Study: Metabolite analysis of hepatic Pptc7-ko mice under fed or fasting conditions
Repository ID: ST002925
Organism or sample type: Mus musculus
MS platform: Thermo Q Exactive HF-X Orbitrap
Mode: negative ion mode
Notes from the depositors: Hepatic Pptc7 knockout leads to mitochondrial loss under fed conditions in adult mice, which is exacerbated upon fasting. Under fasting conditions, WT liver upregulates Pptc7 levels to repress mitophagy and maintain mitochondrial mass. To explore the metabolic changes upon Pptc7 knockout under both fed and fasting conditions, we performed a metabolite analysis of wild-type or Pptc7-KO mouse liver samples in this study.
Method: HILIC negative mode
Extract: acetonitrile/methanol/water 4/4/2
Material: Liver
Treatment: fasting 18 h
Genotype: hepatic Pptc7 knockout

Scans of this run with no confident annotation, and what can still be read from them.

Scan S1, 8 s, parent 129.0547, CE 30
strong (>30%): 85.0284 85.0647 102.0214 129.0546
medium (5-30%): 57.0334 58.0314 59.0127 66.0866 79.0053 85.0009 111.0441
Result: Losses from the precursor: CO2 to 85.0647. The spectrum may be mixed.

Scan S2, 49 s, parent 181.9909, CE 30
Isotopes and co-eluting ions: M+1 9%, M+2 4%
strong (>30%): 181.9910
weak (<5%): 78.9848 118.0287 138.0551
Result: Tentative composition C7H4NO3S-.

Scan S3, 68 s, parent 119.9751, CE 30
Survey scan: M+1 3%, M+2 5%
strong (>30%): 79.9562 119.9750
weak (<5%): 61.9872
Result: C2H2NO3S-; most likely C2H3NO3S as [M-H]-. No structure assigned. Estimated probability 0.84.
Possible structures for C2H3NO3S [M-H]- (probability): cyanomethanesulfonic acid, N#CCS(=O)(=O)O: 11%; oxirene-2-sulfonamide, NS(=O)(=O)C1=CO1: 4%; not listed: 85%
